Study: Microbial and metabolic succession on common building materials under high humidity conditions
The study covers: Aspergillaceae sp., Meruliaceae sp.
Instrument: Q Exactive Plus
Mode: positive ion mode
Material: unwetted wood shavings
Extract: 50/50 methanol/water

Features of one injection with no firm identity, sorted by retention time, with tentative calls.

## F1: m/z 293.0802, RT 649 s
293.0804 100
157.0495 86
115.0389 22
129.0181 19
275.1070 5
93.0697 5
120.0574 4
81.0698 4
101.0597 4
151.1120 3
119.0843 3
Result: Low-mass fragments fit 157.0495 C7H9O4+, 129.0181 C5H5O4+, 115.0389 C5H7O3+, 93.0697 C7H9+. Tentative formulas, best first: C18H13O4+, score 0.65; C10H17N2O6S+, score 0.35.

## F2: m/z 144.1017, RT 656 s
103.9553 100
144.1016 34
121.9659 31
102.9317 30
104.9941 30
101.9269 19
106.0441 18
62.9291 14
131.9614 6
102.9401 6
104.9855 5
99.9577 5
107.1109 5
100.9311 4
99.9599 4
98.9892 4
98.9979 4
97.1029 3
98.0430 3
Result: Ion formula C7H14NO2+; adduct and structure open. Some main peaks are unassigned, so the spectrum may be mixed.

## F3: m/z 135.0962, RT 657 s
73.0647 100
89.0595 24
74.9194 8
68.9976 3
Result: No confident match or formula.

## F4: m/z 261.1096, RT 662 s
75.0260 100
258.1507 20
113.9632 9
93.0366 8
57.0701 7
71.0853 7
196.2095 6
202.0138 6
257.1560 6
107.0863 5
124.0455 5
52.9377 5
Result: Ion formula C13H18NaO4+; adduct and structure open. This ion alone may not settle the call. Some main peaks are unassigned, so the spectrum may be mixed.

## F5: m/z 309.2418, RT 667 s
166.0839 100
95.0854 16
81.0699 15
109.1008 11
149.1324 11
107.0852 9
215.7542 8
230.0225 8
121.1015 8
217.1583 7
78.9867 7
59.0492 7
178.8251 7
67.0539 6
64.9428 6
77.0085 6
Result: Tentative composition C19H33O3+. A better scan would help confirm this. Some main peaks are unassigned, so the spectrum may be mixed.

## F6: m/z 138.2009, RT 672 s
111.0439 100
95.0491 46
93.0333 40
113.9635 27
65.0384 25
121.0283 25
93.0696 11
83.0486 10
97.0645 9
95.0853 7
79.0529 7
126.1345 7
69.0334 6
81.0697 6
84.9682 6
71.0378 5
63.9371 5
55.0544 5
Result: Unknown.

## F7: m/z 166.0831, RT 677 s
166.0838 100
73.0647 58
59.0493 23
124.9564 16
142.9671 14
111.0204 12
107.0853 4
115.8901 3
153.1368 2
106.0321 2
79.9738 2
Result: Low-mass fragments fit 73.0647 C4H9O+, 59.0493 C3H7O+.

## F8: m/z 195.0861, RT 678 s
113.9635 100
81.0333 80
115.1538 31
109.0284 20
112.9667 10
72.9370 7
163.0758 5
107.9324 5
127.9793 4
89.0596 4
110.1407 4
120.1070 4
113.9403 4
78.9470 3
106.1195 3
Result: Ion formula C7H15O6+; adduct and structure open. Some main peaks are unassigned, so the spectrum may be mixed.

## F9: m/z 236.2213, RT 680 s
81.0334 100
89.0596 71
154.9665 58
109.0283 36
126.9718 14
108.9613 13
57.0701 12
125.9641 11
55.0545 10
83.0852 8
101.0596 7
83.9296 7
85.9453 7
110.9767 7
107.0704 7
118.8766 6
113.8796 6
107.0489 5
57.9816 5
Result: Tentative composition C12H30NO3+. A better scan would help confirm this.

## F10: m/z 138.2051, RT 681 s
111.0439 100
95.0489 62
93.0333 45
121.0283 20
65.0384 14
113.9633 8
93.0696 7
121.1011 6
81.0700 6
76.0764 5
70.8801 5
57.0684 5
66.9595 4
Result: No confident match or formula.

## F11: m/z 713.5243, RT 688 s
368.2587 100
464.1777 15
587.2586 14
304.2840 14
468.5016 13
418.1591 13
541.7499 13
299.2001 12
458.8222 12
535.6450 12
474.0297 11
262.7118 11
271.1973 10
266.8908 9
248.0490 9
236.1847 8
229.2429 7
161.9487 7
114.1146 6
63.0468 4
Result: Tentative formulas, best first: C46H69N2O4+, score 0.11.

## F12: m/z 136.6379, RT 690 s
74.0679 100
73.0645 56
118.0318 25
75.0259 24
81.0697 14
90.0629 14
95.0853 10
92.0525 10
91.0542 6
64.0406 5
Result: Unassigned.

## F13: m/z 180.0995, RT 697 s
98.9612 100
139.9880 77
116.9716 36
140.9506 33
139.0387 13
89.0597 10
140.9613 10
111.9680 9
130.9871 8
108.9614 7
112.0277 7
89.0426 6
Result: Low-mass fragments fit 89.0597 C4H9O2+.

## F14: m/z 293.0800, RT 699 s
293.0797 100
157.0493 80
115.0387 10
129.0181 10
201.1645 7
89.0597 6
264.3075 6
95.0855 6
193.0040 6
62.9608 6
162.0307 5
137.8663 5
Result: Tentative formulas, best first: C10H17N2O6S+, score 0.71; C18H13O4+, score 0.29. Top candidate: [M+H]+ of C10H16N2O6S. If C10H17N2O6S+: assigned ions: 157.0493 C7H9O4+, 129.0181 C5H5O4+, 115.0387 C5H7O3+, 95.0855 C7H11+, 89.0597 C4H9O2+.

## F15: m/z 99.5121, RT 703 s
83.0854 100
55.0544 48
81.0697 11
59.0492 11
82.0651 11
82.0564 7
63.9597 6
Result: Unassigned.
